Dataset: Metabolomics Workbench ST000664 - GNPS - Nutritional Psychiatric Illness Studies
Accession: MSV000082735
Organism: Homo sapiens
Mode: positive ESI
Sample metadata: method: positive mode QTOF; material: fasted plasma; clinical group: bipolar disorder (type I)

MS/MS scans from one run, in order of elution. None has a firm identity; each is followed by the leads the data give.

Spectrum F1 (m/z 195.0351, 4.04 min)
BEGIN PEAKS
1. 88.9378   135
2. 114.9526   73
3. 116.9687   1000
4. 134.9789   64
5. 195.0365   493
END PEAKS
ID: Reads as inorganic or metal-containing ion. Estimated probability 0.80.

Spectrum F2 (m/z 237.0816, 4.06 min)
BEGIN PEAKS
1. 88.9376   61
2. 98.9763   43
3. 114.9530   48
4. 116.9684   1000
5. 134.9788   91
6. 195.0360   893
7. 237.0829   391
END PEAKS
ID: Reads as calcium adduct ion (CaC8H21O3S+). Estimated probability 0.93.

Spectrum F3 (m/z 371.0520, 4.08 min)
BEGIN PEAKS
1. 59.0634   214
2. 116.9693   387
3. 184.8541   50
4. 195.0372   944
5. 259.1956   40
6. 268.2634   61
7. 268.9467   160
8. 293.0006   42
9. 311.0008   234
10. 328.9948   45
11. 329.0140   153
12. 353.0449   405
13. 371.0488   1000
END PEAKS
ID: Reads as metal adduct ion. A better scan would help confirm this. Estimated probability 0.75.

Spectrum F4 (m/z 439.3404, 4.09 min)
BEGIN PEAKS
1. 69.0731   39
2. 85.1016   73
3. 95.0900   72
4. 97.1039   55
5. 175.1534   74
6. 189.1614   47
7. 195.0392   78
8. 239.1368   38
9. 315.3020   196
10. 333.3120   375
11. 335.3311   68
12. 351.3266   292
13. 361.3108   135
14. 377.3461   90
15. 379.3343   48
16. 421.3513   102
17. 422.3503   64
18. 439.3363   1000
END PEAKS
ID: Fragments with one fitting formula: 85.1016 C6H13+. No formula scored well. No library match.

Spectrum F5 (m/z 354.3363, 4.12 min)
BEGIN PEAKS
1. 57.0710   12 = C4H9+
2. 59.0513   13
3. 71.0857   6 = C5H11+
4. 87.0445   7 = C4H7O2+
5. 88.0767   117 = C4H10NO+
6. 95.0894   5
7. 103.0753   42 = C5H11O2+
8. 175.1344   16
9. 195.0336   6
10. 233.9812   15
11. 294.0040   6
12. 320.3063   16
13. 337.2735   7
14. 337.3243   29
15. 337.3418   9
16. 354.3368   1000 = C22H44NO2+ precursor
END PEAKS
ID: Ion formula C22H44NO2+; adduct and structure open. A better scan would help confirm this. Estimated probability 0.92.
Candidates for C22H43NO2 [M+H]+, with the chance of each: 1-morpholin-4-yloctadecan-1-one, CCCCCCCCCCCCCCCCCC(=O)N1CCOCC1: 0.14; none of these: 0.86

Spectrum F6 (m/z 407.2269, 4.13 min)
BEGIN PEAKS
1. 59.0640   232
2. 69.0736   84
3. 71.0888   169
4. 108.9805   157
5. 111.1177   212 = C8H15+
6. 136.9739   853 = C3H5O2S2+
7. 149.0236   552
8. 164.9674   1000 = C4H5O3S2+
9. 182.9760   952
10. 195.0305   772 = C10H11S2+
11. 207.0337   145
12. 282.0548   338
13. 407.2222   406
END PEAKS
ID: Ion C20H39O4S2+, likely [M+H]+ of C20H38O4S2; structure open. A better scan would help confirm this. Estimated probability 0.83.
Candidates for C20H38O4S2 [M+H]+, with the chance of each: CCCCC(CC)COC(=O)CSSCC(=O)OCC(CC)CCCC: 0.13; CC(C)CCC(C)COC(=O)CSSCC(=O)OCC(C)CCC(C)C: 0.03; CCCCCCCCCCCCCCCCOC(=O)CSSCC(=O)O (in silico): 0.03; CCCCC(CCC)OC(=O)CSSCC(=O)OC(CCC)CCCC: 0.03; none of these: 0.78

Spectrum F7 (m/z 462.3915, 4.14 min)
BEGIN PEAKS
1. 151.0748   103 = C9H11O2+
2. 163.0770   42 = C10H11O2+
3. 165.0905   150 = C10H13O2+
4. 166.0846   114
5. 191.1097   45
6. 203.1039   78
7. 341.0225   61
8. 399.3644   57 = C28H47O+ (loss of CH5NO2)
9. 403.3561   201 = C27H47O2+ (loss of C2H5NO)
10. 427.3146   85
11. 427.3533   217
12. 429.0972   60
13. 444.3813   1000 = C29H50NO2+ (loss of H2O)
14. 445.3685   266 = C29H49O3+ (loss of NH3)
15. 462.3927   980 = C29H52NO3+ precursor
END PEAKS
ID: Ion formula C29H52NO3+; adduct and structure open. A better scan would help confirm this. Estimated probability 0.94.

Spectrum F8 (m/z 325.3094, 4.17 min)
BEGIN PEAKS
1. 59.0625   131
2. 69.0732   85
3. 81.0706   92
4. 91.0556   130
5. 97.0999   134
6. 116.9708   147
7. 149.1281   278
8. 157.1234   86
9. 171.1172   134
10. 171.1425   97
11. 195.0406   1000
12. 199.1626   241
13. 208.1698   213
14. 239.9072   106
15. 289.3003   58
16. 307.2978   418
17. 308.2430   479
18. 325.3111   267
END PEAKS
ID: Ion formula C21H41O2+; adduct and structure open. A better scan would help confirm this.

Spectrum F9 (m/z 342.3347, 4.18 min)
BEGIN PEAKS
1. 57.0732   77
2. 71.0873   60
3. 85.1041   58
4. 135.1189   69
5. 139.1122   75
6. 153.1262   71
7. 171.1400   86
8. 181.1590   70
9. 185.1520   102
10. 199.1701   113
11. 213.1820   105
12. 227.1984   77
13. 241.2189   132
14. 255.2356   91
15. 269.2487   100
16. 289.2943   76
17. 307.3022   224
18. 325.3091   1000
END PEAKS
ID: Neutral losses: NH3 to 325.3091, H2O + NH3 to 307.3022. Ranked ion formulas (unconfirmed): C21H44NO2+ (44% of fragment height). If right, neutral C21H43NO2, [M+H]+. Under C21H44NO2+: fragments: 325.3091 C21H41O2+, 307.3022 C21H39O+, 269.2487 C17H33O2+, 199.1701 C12H23O2+, 181.1590 C12H21O+, 139.1122 C9H15O+. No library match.

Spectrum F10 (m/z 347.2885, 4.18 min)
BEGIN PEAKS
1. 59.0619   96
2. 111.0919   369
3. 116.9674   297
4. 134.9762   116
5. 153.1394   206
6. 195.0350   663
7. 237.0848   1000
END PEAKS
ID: Ion formula C21H40NaO2+; adduct and structure open. This ion alone may not settle the call. Much of the strong signal is not assigned to this ion.

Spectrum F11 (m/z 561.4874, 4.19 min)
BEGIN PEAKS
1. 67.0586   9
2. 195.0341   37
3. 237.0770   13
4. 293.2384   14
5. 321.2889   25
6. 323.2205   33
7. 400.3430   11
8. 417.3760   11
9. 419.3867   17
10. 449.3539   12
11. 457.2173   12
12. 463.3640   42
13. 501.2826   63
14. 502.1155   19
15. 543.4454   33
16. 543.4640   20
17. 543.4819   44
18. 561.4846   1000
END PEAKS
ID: Tentative composition C36H65O4+. A better scan would help confirm this.

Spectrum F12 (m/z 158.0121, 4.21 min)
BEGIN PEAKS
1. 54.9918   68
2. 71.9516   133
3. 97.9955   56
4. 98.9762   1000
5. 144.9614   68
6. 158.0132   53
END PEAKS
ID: Reads as inorganic or metal-containing ion. Estimated probability 0.80.

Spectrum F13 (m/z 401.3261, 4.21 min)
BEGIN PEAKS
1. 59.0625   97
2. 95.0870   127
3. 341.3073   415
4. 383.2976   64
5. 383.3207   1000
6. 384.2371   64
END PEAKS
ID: Ion formula C23H45O5+; adduct and structure open. A better scan would help confirm this.

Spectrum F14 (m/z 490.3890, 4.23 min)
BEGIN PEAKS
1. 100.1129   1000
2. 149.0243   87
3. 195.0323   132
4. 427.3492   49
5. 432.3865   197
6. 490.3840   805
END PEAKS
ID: Fragments with one fitting formula: 100.1129 C6H14N+. Ranked ion formulas (unconfirmed): C27H56NO4S+ (100% of fragment height); C30H52NO4+ (90% of fragment height). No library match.

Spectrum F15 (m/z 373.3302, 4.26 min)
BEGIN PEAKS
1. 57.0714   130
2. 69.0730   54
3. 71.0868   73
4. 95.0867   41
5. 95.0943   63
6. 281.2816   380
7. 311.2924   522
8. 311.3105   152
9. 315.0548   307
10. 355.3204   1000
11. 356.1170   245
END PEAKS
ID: Ion formula C22H45O4+; adduct and structure open. A better scan would help confirm this.

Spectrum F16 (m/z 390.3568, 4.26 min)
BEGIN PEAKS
1. 116.9672   93
2. 195.0358   234
3. 196.0411   205
4. 281.2839   191 = C19H37O+ (loss of C3H11NO3)
5. 311.2938   622 = C20H39O2+ (loss of C2H9NO2)
6. 355.3211   1000 = C22H43O3+ (loss of H2O + NH3)
7. 372.0583   83
8. 373.3309   628 = C22H45O4+ (loss of NH3)
9. 390.3553   125 = C22H48NO4+ precursor
END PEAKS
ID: Ion C22H48NO4+, likely [M+NH4]+ of C22H44O4; structure open. Estimated probability 0.99.

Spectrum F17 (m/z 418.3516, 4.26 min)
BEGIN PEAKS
1. 117.0543   99 = C5H9O3+
2. 341.3038   322 = C21H41O3+ (loss of C2H7NO2)
3. 383.3148   1000 = C23H43O4+ (loss of H2O + NH3)
4. 401.3266   109 = C23H45O5+ (loss of NH3)
5. 418.3561   114 = C23H48NO5+ precursor
END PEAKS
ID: Ion C23H48NO5+, likely [M+NH4]+ of C23H44O5; structure open. Class: Glycerolipids. Estimated probability 0.99.

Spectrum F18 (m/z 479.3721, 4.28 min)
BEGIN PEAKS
1. 125.0604   66 = C7H9O2+
2. 151.0748   48 = C9H11O2+
3. 153.0549   168 = C8H9O3+
4. 165.0902   67 = C10H13O2+
5. 219.1393   43 = C14H19O2+
6. 265.1779   66
7. 279.1914   61
8. 293.2104   87 = C18H29O3+ (loss of C11H22O2)
9. 307.2216   56
10. 321.2472   56
11. 391.2816   48
12. 391.3143   83
13. 401.3475   33
14. 419.3525   442 = C27H47O3+ (loss of C2H4O2)
15. 461.3556   138
16. 461.3746   90
17. 462.3820   49
18. 479.3701   1000 = C29H51O5+ precursor
END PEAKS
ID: Ion C29H51O5+, likely [M+H]+ of C29H50O5; structure open. Estimated probability 0.81.

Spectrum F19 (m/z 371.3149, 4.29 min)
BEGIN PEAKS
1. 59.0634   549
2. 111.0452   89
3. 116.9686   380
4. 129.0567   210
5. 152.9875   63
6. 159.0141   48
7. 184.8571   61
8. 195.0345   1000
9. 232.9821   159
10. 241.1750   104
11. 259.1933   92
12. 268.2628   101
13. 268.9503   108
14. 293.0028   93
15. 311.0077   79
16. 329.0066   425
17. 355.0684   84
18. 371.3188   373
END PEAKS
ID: Ion formula C22H43O4+; adduct and structure open. A better scan would help confirm this. Much of the strong signal is not assigned to this ion.

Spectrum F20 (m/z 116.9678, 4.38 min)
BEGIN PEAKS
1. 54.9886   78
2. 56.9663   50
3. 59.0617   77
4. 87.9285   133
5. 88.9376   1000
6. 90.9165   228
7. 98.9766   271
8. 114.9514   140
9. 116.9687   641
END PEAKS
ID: Reads as inorganic or metal-containing ion. Estimated probability 0.80.

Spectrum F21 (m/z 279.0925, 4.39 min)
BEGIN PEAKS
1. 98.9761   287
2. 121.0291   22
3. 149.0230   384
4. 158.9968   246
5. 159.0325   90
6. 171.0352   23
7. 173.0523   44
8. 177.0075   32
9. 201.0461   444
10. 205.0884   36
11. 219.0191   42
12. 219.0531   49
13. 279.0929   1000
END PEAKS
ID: [M+H]+ of C18H15OP: Triphenylphosphine oxide, O=P(c1ccccc1)(c1ccccc1)c1ccccc1, or an isomer much like it.

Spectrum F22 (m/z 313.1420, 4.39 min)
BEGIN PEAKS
1. 59.0632   48
2. 91.0555   809 = C7H7+
3. 121.0273   46
4. 149.0229   1000 = C8H5O3+ (loss of C11H16O)
5. 205.0865   254 = C12H13O3+ (loss of C7H8O)
6. 296.1977   172
7. 313.1418   308 = C19H21O4+ precursor
END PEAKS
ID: [M+H]+ of C19H20O4; probably Benzyl butyl phthalate, CCCCOC(=O)c1ccccc1C(=O)OCc1ccccc1 or a near isomer. Class: Benzene and substituted derivatives. Estimated probability 0.80.
Candidates for C19H20O4 [M+H]+, with the chance of each: Benzyl butyl phthalate, CCCCOC(=O)c1ccccc1C(=O)OCc1ccccc1: 0.46; none of these: 0.54

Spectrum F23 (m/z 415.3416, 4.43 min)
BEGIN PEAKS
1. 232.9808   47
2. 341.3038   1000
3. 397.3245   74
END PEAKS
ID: Ranked ion formulas (unconfirmed): C24H47O5+ (33% of fragment height). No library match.

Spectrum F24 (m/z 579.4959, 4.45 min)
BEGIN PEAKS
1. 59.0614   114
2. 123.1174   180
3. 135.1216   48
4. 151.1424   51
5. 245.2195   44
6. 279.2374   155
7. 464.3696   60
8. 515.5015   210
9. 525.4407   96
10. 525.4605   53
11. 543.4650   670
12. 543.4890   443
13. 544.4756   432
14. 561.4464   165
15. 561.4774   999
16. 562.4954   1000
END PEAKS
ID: Tentative composition C36H67O5+. A better scan would help confirm this.

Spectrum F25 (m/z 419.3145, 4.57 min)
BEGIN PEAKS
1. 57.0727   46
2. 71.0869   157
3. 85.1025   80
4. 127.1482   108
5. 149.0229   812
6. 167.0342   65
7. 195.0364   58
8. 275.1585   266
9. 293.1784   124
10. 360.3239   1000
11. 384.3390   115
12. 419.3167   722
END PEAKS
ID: Ion formula C26H43O4+; adduct and structure open. A better scan would help confirm this.
